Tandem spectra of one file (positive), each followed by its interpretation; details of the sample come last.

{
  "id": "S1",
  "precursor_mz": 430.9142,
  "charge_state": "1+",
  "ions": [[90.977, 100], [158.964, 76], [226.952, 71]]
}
Reads as salt cluster ion (C6H6O12Na7+). It comes off at 13.4 min.

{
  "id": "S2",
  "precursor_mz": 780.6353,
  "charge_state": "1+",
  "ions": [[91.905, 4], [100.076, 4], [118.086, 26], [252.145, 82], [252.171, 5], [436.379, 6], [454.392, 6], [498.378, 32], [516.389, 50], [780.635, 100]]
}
Best ion formula, uncertain: C46H86NO8+. It comes off at 13.4 min.
Peaks:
- 100.076 C5H10NO+
- 118.086 C5H12NO2+
- 252.145 C10H22NO6+
- 436.379 C27H50NO3+
- 498.378 C28H52NO6+
- 516.389 C28H54NO7+
- 780.635 precursor

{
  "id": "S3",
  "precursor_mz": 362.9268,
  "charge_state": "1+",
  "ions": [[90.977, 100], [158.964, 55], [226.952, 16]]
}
Reads as salt cluster ion (C5H5O10Na6+). It comes off at 13.5 min.

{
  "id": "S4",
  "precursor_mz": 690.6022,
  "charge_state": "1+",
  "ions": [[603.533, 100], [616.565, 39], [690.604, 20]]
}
Reads as inorganic or metal-containing ion. It comes off at 13.5 min.

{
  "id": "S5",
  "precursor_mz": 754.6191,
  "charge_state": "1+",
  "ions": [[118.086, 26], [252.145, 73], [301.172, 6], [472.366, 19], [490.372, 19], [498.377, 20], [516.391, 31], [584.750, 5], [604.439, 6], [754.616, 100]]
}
Fragments with one fitting formula: 118.086 C5H12NO2+. It comes off at 13.5 min.

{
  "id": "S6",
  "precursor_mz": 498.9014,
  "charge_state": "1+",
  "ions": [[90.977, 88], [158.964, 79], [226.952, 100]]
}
Reads as salt cluster ion (C7H3O10F6Na6+). It comes off at 13.5 min.

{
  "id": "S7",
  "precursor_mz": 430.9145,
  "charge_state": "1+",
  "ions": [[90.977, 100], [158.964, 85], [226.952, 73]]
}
Reads as salt cluster ion (C6H6O12Na7+). It comes off at 13.5 min.

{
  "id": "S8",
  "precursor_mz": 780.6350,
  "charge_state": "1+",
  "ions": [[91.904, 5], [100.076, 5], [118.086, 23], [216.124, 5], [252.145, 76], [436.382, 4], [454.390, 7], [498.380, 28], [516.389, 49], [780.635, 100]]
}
Best ion formula, uncertain: C46H86NO8+. It comes off at 13.5 min.
Peaks:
- 100.076 C5H10NO+
- 118.086 C5H12NO2+
- 252.145 C10H22NO6+
- 454.390 C27H52NO4+
- 498.380 C28H52NO6+
- 516.389 C28H54NO7+
- 780.635 precursor

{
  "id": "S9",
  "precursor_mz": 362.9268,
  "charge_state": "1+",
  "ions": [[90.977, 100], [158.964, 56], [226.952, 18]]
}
Reads as inorganic or metal-containing ion. It comes off at 13.5 min.

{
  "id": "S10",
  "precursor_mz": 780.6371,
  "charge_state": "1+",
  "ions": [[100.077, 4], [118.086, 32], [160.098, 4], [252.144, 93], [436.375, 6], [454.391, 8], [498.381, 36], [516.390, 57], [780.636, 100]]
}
Best ion formula, uncertain: C46H86NO8+. It comes off at 13.5 min.
Peaks:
- 100.077 C5H10NO+
- 118.086 C5H12NO2+
- 160.098 C7H14NO3+
- 252.144 C10H22NO6+
- 454.391 C27H52NO4+
- 498.381 C28H52NO6+
- 516.390 C28H54NO7+
- 780.636 precursor

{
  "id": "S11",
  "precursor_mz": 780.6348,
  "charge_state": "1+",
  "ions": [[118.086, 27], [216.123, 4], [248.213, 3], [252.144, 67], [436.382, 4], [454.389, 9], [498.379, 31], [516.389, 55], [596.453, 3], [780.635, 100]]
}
Best ion formula, uncertain: C46H86NO8+. It comes off at 13.6 min.
Peaks:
- 118.086 C5H12NO2+
- 216.123 C10H18NO4+
- 252.144 C10H22NO6+
- 454.389 C27H52NO4+
- 498.379 C28H52NO6+
- 516.389 C28H54NO7+
- 596.453 C34H62NO7+ loss of C12H24O
- 780.635 precursor

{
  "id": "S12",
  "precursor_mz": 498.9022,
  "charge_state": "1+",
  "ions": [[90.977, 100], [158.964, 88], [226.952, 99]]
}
Reads as salt cluster ion (C7H3O10F6Na6+). It comes off at 13.6 min.

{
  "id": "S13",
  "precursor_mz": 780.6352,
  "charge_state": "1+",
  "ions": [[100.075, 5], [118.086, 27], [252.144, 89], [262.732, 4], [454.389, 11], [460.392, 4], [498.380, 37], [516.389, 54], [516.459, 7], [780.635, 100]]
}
Best ion formula, uncertain: C46H86NO8+. It comes off at 13.6 min.
Peaks:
- 100.075 C5H10NO+
- 118.086 C5H12NO2+
- 252.144 C10H22NO6+
- 454.389 C27H52NO4+
- 498.380 C28H52NO6+
- 516.389 C28H54NO7+
- 780.635 precursor

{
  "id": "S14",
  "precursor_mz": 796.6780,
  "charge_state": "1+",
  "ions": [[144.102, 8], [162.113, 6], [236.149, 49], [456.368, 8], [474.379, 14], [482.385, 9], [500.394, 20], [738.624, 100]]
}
Fragments with one fitting formula: 162.113 C7H16NO3+, 144.102 C7H14NO2+. It comes off at 13.7 min.

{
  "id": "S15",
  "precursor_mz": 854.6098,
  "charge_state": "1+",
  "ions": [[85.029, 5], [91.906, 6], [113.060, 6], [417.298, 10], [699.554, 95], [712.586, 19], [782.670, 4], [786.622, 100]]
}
Fragments with one fitting formula: 113.060 C6H9O2+, 85.029 C4H5O2+. It comes off at 13.7 min.

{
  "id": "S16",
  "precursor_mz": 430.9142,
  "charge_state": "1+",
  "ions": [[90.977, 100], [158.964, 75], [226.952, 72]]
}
Reads as salt cluster ion (C6H6O12Na7+). It comes off at 13.7 min.

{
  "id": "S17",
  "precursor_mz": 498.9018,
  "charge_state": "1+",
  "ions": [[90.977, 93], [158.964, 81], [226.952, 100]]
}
Reads as salt cluster ion (C7H3O10F6Na6+). It comes off at 13.7 min.

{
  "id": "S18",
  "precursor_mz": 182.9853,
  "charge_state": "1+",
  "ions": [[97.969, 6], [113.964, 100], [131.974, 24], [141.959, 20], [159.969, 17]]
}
Reads as inorganic or metal-containing ion. It comes off at 13.8 min.

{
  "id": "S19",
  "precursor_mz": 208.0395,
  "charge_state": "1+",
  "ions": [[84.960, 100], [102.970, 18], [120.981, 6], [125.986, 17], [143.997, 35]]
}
Reads as calcium adduct ion (CaC7H10N3O2+). It comes off at 13.9 min.

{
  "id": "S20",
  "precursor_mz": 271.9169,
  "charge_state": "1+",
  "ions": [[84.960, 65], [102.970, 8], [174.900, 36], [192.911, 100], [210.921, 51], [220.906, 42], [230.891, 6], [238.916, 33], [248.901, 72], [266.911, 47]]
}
Reads as inorganic or metal-containing ion. It comes off at 13.9 min.

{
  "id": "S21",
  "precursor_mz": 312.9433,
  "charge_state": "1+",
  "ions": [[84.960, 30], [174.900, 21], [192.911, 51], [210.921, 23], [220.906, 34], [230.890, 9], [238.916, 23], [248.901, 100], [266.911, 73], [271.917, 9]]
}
Reads as inorganic or metal-containing ion. It comes off at 13.9 min.

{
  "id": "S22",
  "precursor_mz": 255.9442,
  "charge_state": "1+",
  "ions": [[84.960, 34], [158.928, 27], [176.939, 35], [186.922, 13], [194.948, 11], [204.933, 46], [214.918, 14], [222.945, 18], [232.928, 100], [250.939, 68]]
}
Reads as inorganic or metal-containing ion. It comes off at 13.9 min.

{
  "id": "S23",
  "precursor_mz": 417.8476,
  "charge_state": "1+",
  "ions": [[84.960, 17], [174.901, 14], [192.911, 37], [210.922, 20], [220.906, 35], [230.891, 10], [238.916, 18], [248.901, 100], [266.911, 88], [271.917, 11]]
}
Reads as inorganic or metal-containing ion. It comes off at 13.9 min.

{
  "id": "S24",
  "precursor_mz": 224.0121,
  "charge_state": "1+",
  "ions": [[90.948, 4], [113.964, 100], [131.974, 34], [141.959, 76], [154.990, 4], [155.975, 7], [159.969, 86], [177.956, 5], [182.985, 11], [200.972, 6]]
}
Reads as inorganic or metal-containing ion. It comes off at 13.9 min.

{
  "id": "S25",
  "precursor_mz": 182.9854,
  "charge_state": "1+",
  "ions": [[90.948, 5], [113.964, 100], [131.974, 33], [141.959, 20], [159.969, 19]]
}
Reads as inorganic or metal-containing ion. It comes off at 13.9 min.

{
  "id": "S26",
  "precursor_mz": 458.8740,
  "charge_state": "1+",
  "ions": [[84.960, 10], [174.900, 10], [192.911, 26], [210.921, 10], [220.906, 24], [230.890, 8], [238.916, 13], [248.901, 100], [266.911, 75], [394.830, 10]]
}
Reads as inorganic or metal-containing ion. It comes off at 13.9 min.

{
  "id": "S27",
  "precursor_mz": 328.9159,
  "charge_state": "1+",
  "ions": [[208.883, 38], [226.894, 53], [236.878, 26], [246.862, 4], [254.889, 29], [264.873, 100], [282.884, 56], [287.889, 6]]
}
Reads as inorganic or metal-containing ion. It comes off at 13.9 min.

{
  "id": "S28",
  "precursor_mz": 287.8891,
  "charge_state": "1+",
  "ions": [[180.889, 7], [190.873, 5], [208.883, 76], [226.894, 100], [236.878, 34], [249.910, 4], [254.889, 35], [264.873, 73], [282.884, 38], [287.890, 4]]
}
Reads as inorganic or metal-containing ion. It comes off at 13.9 min.

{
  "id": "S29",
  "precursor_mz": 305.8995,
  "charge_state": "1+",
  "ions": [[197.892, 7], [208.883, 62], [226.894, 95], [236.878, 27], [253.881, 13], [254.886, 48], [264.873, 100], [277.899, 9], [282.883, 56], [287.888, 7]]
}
Reads as inorganic or metal-containing ion. It comes off at 13.9 min.

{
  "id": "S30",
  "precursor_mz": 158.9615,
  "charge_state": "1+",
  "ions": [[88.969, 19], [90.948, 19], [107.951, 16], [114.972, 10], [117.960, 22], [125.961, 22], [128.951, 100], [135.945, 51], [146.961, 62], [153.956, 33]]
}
Reads as inorganic or metal-containing ion. It comes off at 13.9 min.

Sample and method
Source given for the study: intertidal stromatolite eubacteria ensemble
Mass spectrometer: Q Exactive
Preparation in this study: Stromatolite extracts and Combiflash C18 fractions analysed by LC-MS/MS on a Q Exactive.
Setting: intertidal pool
Dataset: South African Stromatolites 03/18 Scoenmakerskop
